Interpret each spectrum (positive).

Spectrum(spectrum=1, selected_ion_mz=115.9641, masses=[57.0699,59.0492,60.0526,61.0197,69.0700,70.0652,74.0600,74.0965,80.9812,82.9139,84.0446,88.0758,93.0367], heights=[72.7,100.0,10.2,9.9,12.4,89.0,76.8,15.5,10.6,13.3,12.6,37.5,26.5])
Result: Unassigned. Elutes at 1013 s. CE 25.

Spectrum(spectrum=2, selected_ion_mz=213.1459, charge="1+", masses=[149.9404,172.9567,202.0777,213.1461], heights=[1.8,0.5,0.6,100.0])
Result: Likely inorganic or metal-containing ion. A better scan would help confirm this. Elutes at 1014 s. CE 25.

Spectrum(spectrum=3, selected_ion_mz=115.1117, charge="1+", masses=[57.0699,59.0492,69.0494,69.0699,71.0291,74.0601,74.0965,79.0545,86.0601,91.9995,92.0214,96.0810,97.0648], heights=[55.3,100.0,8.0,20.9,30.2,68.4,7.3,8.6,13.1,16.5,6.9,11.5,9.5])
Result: C7H15O+; most likely C7H14O as [M+H]+. No structure assigned. Elutes at 1015 s. CE 25.
Peaks: 57.0699 C4H9+ | 59.0492 C3H7O+ | 69.0699 C5H9+

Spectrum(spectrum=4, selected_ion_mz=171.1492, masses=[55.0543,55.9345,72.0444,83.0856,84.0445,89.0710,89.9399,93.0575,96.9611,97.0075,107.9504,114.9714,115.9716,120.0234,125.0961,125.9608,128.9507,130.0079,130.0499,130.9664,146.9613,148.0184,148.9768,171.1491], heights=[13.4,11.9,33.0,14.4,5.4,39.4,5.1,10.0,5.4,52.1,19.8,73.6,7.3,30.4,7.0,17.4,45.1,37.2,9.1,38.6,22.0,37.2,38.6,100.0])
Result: Tentative composition C9H19N2O+. Much of the strong signal is not assigned to this ion. Elutes at 1021 s. CE 25.

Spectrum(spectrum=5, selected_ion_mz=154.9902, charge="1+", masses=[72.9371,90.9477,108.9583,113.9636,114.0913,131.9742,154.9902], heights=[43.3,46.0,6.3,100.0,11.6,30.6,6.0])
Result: Likely inorganic or metal-containing ion. Elutes at 1023 s. CE 25.

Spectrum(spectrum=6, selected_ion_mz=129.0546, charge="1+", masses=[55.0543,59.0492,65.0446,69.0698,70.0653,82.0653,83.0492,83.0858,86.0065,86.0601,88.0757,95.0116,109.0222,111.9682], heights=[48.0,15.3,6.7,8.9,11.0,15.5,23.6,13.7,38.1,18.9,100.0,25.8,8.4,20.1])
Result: Precursor loses C2H2O3 to 55.0543. Fragments with one fitting formula: 83.0492 C5H7O+, 69.0698 C5H9+, 59.0492 C3H7O+, 55.0543 C4H7+. The spectrum may be mixed. Elutes at 1024 s. CE 25.

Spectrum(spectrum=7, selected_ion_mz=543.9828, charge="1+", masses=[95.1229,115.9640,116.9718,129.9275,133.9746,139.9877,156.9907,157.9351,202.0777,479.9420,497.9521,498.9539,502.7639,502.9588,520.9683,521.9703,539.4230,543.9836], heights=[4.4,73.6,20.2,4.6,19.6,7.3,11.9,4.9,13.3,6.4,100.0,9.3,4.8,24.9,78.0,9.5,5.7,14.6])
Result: Likely inorganic or metal-containing ion. Elutes at 1024 s. CE 25.

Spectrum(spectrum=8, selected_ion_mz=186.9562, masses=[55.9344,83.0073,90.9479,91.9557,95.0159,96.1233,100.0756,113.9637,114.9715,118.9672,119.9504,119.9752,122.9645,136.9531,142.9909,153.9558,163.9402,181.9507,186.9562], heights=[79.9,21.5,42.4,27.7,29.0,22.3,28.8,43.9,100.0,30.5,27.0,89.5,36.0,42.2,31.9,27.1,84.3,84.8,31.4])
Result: Likely inorganic or metal-containing ion. Elutes at 1031 s. CE 25.

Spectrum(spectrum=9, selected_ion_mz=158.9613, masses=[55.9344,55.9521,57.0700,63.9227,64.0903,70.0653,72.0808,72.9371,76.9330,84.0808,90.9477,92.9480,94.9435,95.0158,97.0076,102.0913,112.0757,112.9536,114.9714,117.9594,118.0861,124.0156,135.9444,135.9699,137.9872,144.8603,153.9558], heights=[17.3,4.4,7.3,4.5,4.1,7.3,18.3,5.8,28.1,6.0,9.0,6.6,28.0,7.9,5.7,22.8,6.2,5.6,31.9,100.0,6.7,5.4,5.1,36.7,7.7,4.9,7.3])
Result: Likely inorganic or metal-containing ion. Elutes at 1031 s. CE 25.

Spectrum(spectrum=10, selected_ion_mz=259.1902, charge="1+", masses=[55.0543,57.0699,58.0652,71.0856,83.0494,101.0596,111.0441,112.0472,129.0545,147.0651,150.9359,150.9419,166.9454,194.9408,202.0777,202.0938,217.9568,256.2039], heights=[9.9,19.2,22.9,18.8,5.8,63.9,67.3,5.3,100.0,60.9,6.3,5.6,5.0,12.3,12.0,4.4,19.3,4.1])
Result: [M+H]+ of C14H26O4; probably Mono(2-ethylhexyl) adipate, CCCCC(CC)COC(=O)CCCCC(=O)O or a near isomer. Likely class: Fatty Acyls. Elutes at 1031 s. CE 25.
Structure candidates for C14H26O4 [M+H]+, most likely first: Mono(2-ethylhexyl) adipate, CCCCC(CC)COC(=O)CCCCC(=O)O (0.20) | Diisobutyl adipate, CC(C)COC(=O)CCCCC(=O)OCC(C)C (0.04) | other (0.76)
Peaks: 55.0543 C4H7+ | 57.0699 C4H9+ | 71.0856 C5H11+ | 83.0494 C5H7O+ | 101.0596 C5H9O2+ | 111.0441 C6H7O2+ | 129.0545 C6H9O3+ | 147.0651 C6H11O4+

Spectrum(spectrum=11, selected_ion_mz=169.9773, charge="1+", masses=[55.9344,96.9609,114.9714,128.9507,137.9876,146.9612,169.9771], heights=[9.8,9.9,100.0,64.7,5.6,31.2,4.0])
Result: Likely inorganic or metal-containing ion. Elutes at 1033 s. CE 25.

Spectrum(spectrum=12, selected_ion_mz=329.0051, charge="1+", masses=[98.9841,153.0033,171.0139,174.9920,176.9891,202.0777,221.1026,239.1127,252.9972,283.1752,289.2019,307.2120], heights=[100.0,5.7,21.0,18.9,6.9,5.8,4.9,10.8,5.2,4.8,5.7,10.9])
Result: Tentative composition C9H19Cl3O4P+. Likely class: Organic phosphoric acids and derivatives. What was isolated is the M+2 isotope of that ion. Elutes at 1033 s. CE 25.

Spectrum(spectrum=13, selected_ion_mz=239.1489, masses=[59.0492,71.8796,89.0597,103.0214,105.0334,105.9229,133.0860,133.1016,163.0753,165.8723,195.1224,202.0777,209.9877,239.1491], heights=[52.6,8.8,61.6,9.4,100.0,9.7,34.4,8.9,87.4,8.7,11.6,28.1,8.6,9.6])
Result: [M+H]+ of C10H22O6; best candidate, uncertain: pentaethylene glycol, OCCOCCOCCOCCOCCO. The spectrum may be mixed. Elutes at 1038 s. CE 25.
Structure candidates for C10H22O6 [M+H]+, most likely first: pentaethylene glycol, OCCOCCOCCOCCOCCO (0.52) | other (0.48)
Peaks: 59.0492 C3H7O+ | 89.0597 C4H9O2+ | 105.0334 C7H5O+ | 133.0860 C6H13O3+ | 195.1224 C8H19O5+ | 239.1491 C10H23O6+ (precursor)

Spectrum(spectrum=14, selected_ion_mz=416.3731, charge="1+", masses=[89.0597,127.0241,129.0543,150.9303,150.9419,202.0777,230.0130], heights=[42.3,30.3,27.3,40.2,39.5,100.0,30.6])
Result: Tentative composition C24H50NO4+. Elutes at 1040 s. CE 25.

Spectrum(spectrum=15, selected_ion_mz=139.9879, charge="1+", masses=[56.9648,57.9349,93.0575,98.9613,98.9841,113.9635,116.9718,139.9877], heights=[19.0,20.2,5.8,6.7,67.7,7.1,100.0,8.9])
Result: Likely inorganic or metal-containing ion. Elutes at 1041 s. CE 25.

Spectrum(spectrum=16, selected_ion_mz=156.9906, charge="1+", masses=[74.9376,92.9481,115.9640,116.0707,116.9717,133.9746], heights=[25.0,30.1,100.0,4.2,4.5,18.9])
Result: Likely inorganic or metal-containing ion. Elutes at 1041 s. CE 25.

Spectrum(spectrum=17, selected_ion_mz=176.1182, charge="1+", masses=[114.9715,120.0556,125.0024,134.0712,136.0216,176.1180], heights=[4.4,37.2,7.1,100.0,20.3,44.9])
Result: Tentative composition C10H14N3+. Elutes at 1056 s. CE 25.
Peaks: 120.0556 C6H6N3+ | 134.0712 C7H8N3+ | 176.1180 C10H14N3+ (precursor)

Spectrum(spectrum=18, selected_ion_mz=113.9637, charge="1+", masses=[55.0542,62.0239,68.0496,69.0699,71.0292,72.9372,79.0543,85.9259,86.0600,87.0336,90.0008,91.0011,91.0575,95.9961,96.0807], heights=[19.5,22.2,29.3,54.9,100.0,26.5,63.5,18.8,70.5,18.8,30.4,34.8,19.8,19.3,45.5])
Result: No annotation. Elutes at 1059 s. CE 25.

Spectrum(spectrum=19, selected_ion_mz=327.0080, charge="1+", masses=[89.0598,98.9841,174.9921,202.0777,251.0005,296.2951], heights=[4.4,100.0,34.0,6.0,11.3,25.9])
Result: Tentative composition C9H19Cl3O4P+. The call may need more than this one scan. Elutes at 1061 s. CE 25.

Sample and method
Sample origin: Homo sapiens
Acquired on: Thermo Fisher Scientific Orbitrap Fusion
Study design: The study asks whether maternal vitamin D status relates to neuroactive metabolites in breast milk and in the stool of breastfed infants. Three mother-infant dyads with sufficient and three with deficient maternal serum vitamin D were compared by untargeted LC-MS/MS of milk and stool.
Material: breast milk
Extract: methanol
Clinical group: maternal vitamin D sufficient (25-D >45 ng/mL)
Sample metadata: chromatography: Reversed phase; Phenomenex Luna C18 (100 mm x 1 mm, 3-micron, 100 angstrom Pore); sample source: Maternal Breast Milk MS Ionization
Project: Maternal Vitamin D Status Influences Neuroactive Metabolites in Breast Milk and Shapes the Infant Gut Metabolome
